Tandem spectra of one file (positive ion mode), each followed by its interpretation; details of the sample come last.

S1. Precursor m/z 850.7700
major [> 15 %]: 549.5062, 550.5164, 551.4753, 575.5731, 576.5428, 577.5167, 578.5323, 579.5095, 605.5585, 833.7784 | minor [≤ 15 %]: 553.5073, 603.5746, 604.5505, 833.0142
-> Best ion formula, uncertain: C53H102NO6+. What was isolated is the M+2 isotope of that ion. RT = 1646 s

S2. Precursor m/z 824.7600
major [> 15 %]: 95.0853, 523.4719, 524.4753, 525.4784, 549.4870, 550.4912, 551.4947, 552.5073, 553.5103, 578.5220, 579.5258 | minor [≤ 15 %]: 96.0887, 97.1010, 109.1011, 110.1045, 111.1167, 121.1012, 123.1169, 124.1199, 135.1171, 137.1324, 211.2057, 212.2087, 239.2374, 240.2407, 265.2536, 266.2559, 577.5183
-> Small ions: 137.1324 C10H17+, 123.1169 C9H15+, 109.1011 C8H13+, 97.1010 C7H13+, 95.0853 C7H11+. RT = 1647 s

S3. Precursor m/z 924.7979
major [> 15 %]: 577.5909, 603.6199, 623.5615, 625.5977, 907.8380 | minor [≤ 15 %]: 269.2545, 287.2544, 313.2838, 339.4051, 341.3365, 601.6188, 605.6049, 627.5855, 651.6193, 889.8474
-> Ion formula C59H106NO6+; adduct and structure open. A better scan would help confirm this. RT = 1649 s

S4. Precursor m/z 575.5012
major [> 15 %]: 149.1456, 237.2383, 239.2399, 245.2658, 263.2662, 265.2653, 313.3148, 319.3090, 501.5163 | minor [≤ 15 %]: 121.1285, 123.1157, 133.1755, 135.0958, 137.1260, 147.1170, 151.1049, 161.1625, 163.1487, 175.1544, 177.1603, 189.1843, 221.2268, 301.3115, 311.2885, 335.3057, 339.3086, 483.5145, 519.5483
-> Ion formula C37H67O4+; adduct and structure open. A better scan would help confirm this. Much of the strong signal is not assigned to this ion. RT = 1651 s

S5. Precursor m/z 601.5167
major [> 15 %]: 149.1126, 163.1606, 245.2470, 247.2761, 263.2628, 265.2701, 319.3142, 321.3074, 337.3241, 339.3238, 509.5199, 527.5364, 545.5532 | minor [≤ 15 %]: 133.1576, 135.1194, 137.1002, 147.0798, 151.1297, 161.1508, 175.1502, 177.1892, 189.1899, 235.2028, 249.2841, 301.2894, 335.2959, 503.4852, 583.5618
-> Best ion formula, uncertain: C39H69O4+. Much of the strong signal is not assigned to this ion. RT = 1652 s

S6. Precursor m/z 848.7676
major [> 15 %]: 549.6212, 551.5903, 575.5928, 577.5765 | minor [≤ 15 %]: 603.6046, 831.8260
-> Ion formula C53H102NO6+; adduct and structure open. A better scan would help confirm this. RT = 1653 s

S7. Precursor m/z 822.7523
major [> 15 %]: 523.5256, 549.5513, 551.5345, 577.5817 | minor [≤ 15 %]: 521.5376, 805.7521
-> Best ion formula, uncertain: C51H100NO6+. A better scan would help confirm this. RT = 1653 s

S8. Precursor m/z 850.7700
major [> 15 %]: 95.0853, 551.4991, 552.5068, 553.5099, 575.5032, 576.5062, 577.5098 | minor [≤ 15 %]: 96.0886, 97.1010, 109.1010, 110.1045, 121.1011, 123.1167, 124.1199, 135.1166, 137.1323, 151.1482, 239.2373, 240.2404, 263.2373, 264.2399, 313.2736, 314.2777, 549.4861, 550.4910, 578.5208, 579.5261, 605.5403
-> Best ion formula, uncertain: C53H102NO6+. What was isolated is the M+2 isotope of that ion. RT = 1655 s

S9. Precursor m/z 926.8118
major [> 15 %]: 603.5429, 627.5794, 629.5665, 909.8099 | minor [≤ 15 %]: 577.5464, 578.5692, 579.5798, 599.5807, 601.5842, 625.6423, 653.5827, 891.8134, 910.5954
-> Best ion formula, uncertain: C59H108NO6+. RT = 1656 s

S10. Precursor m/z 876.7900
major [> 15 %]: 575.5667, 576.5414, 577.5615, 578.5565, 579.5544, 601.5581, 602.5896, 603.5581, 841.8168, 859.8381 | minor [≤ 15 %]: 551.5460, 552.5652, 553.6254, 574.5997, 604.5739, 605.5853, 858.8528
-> Best ion formula, uncertain: C55H104NO6+. What was isolated is the M+2 isotope of that ion. RT = 1658 s

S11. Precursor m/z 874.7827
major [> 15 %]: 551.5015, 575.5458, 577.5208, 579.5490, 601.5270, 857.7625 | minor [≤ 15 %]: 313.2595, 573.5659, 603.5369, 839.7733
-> Best ion formula, uncertain: C55H104NO6+. RT = 1663 s.
Annotated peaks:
857.7625 C55H101O6+ loss of NH3
839.7733 C55H101NO4+•
603.5369 C39H71O4+
577.5208 C37H69O4+
551.5015 C35H67O4+

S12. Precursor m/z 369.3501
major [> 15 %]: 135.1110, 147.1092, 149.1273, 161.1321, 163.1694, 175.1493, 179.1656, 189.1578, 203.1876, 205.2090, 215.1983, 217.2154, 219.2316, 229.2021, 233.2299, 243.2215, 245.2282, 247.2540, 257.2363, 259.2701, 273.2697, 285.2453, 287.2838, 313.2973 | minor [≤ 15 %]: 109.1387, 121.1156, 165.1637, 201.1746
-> Best ion formula, uncertain: C27H45+. A better scan would help confirm this. Much of the strong signal is not assigned to this ion. RT = 1664 s

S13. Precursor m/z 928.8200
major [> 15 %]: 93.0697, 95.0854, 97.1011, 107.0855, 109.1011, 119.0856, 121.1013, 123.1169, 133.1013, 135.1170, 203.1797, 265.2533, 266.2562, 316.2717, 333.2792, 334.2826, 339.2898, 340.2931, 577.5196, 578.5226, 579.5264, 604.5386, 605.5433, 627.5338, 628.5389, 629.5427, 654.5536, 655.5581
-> Ion formula C59H108NO6+; adduct and structure open. Class: Glycerolipids. What was isolated is the M+2 isotope of that ion. RT = 1664 s

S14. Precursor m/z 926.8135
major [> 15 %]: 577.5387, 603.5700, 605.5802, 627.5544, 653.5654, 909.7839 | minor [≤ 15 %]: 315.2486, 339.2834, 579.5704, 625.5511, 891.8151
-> Best ion formula, uncertain: C59H108NO6+. RT = 1666 s

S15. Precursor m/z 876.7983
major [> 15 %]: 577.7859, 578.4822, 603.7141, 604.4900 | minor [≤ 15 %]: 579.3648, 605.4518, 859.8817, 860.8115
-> Best ion formula, uncertain: C55H106NO6+. Much of the strong signal is not assigned to this ion. RT = 1669 s

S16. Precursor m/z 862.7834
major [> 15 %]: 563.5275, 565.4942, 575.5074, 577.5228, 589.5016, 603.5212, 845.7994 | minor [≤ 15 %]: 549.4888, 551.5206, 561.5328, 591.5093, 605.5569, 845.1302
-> Ion formula C54H104NO6+; adduct and structure open. RT = 1670 s

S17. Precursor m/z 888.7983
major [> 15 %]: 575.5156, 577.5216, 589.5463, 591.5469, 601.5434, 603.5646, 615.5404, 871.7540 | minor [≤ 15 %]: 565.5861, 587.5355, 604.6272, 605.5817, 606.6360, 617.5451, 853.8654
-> Ion formula C56H106NO6+; adduct and structure open. A better scan would help confirm this. RT = 1670 s

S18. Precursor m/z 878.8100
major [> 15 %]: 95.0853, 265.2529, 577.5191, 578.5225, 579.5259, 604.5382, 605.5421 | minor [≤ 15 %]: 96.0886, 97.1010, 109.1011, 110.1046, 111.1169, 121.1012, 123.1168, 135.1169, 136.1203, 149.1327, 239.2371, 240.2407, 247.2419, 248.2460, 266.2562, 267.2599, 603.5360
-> Small ions: 135.1169 C10H15+, 123.1168 C9H15+, 121.1012 C9H13+, 109.1011 C8H13+, 97.1010 C7H13+, 95.0853 C7H11+. RT = 1672 s

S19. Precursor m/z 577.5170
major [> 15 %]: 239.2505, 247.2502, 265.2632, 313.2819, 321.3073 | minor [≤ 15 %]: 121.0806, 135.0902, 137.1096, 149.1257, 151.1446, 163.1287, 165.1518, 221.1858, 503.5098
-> Ion formula C37H69O4+; adduct and structure open. A better scan would help confirm this. Much of the strong signal is not assigned to this ion. RT = 1674 s

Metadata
Organism: Homo sapiens
Acquired on: LTQ Velos ETD
Sample: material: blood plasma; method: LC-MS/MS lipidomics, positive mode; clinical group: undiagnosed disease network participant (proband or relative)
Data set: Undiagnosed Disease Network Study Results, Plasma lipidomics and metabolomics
